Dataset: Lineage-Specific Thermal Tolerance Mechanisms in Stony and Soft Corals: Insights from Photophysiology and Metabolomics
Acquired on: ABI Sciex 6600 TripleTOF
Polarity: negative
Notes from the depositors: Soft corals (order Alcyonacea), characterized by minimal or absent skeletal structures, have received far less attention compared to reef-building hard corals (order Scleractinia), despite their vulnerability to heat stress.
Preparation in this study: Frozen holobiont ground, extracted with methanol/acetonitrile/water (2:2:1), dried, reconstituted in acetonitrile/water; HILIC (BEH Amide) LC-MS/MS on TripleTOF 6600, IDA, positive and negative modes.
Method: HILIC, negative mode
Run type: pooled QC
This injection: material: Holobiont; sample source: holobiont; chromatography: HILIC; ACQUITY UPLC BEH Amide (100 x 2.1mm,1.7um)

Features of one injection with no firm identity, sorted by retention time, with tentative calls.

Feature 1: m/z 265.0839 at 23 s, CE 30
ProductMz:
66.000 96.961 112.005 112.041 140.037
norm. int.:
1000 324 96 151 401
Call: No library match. Formula candidates: C9H17N2O5S- (score 0.08, explains 100%). Fragments with one fitting formula: 112.041 C5H6NO2-, 112.005 C4H2NO3-.

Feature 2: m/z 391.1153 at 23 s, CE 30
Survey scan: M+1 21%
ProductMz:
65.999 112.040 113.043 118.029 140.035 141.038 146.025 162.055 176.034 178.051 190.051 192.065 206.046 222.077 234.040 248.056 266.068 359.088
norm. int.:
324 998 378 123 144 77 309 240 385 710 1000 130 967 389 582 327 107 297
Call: Ion C18H19N2O8-, likely [M-H]- of C18H20N2O8; structure open.
Assigned peaks: 65.999 C3NO-; 112.040 C5H6NO2-; 118.029 C7H4NO-; 140.035 C6H6NO3-; 162.055 C9H8NO2-; 176.034 C9H6NO3-; 178.051 C9H8NO3-; 190.051 C10H8NO3-; 192.065 C10H10NO3-; 206.046 C10H8NO4-; 222.077 C11H12NO4-; 234.040 C11H8NO5-; 248.056 C12H10NO5-; 266.068 C12H12NO6-; 359.088 C17H15N2O7- loss of CH4O

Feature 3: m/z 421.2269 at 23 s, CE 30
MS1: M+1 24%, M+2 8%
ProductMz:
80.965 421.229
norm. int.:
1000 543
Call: Tentative composition C20H37O7S-. Likely class: Fatty Acyls.
Chance of each structure for C20H38O7S [M-H]-: Docusate, CCCCC(CC)COC(=O)CC(C(=O)OCC(CC)CCCC)S(=O)(=O)O 0.21; 1,4-dioctoxy-1,4-dioxobutane-2-sulfonic acid, CCCCCCCCOC(=O)CC(C(=O)OCCCCCCCC)S(=O)(=O)O 0.06; none of these 0.73
Assigned peaks: 80.965 HO3S-; 421.229 C20H37O7S- precursor

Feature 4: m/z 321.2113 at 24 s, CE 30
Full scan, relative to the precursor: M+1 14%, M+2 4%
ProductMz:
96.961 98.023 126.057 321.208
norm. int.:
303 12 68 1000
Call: Tentatively Hexadecyl sulfate, CCCCCCCCCCCCCCCCOS(=O)(=O)O or a related isomer (C16H34O4S, [M-H]-). A better scan would help confirm this.
Chance of each structure for C16H34O4S [M-H]-: Hexadecyl sulfate, CCCCCCCCCCCCCCCCOS(=O)(=O)O 0.32; 2-hexyldecyl hydrogen sulfate, CCCCCCCCC(CCCCCC)COS(=O)(=O)O 0.04; 13-methylpentadecyl hydrogen sulfate, CCC(C)CCCCCCCCCCCCOS(=O)(=O)O 0.03; 8-methylpentadecyl hydrogen sulfate, CCCCCCCC(C)CCCCCCCOS(=O)(=O)O 0.03; 4-methylpentadecyl hydrogen sulfate, CCCCCCCCCCCC(C)CCCOS(=O)(=O)O 0.03; none of these 0.55
Assigned peaks: 96.961 HO4S-; 321.208 C16H33O4S- precursor

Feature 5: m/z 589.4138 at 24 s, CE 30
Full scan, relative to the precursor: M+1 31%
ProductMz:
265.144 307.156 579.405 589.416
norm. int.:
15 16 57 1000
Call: Tentative composition C35H57O7-. A better scan would help confirm this.

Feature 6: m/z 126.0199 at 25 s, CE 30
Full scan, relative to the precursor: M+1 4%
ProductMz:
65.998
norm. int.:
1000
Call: The ion is C5H4NO3-.
Assigned peaks: 65.998 C3NO- loss of C2H4O2

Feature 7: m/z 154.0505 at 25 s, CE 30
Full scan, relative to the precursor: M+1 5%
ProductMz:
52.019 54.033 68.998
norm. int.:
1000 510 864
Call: Ion C7H8NO3-, likely [M-H]- of C7H9NO3; structure open.
Assigned peaks: 52.019 C3H2N-; 54.033 C3H4N-; 68.998 C3HO2- loss of C4H7NO

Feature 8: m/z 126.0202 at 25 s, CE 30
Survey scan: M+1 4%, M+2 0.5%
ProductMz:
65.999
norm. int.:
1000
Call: The ion is C5H4NO3-. A better scan would help confirm this.
Assigned peaks: 65.999 C3NO- loss of C2H4O2

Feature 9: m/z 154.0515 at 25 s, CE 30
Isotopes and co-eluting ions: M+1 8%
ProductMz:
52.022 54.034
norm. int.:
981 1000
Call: Ion C7H8NO3-, likely [M-H]- of C7H9NO3; structure open. A better scan would help confirm this.
Assigned peaks: 54.034 C3H4N-

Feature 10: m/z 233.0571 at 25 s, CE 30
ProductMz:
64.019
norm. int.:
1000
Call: Tentative composition C11H9N2O4-. Another ion of the same compound would help confirm this.
Assigned peaks: 64.019 C4H2N-

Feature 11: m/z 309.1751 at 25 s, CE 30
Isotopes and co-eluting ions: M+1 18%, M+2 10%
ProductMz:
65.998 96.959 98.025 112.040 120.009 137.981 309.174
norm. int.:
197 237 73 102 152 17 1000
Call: Likely C12-ae1s (tentative), CCCCCCCCCCCCOCCOS(=O)(=O)O or a close isomer (C14H30O5S, [M-H]-).

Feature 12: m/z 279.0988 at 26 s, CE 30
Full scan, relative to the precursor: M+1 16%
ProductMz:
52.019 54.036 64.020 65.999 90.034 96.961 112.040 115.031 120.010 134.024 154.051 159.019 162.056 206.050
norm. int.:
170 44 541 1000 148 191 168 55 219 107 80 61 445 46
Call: Ion C13H15N2O5-, likely [M-H]- of C13H16N2O5; structure open.
Assigned peaks: 52.019 C3H2N-; 54.036 C3H4N-; 64.020 C4H2N-; 65.999 C3NO-; 90.034 C6H4N-; 112.040 C5H6NO2-; 134.024 C7H4NO2-; 154.051 C7H8NO3-; 162.056 C9H8NO2-

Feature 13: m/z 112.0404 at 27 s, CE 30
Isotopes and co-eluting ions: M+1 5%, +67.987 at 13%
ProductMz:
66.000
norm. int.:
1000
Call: [M-H]- of C5H7NO2, probably Ethyl cyanoacetate, CCOC(=O)CC#N. A better scan would help confirm this.
Chance of each structure for C5H7NO2 [M-H]-: Ethyl cyanoacetate, CCOC(=O)CC#N 0.76; none of these 0.24
Assigned peaks: 66.000 C3NO- loss of C2H6O

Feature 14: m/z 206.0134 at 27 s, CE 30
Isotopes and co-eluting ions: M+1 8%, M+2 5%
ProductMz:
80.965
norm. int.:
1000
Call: Ion C6H8NO5S-, likely [M-H]- of C6H9NO5S; structure open. A better scan would help confirm this.
Assigned peaks: 80.965 HO3S-

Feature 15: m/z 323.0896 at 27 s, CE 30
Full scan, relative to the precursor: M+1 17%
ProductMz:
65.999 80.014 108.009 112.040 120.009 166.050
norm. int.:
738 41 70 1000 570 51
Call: Tentative composition C14H15N2O7-.
Assigned peaks: 65.999 C3NO-; 80.014 C4H2NO-; 112.040 C5H6NO2-; 166.050 C8H8NO3-
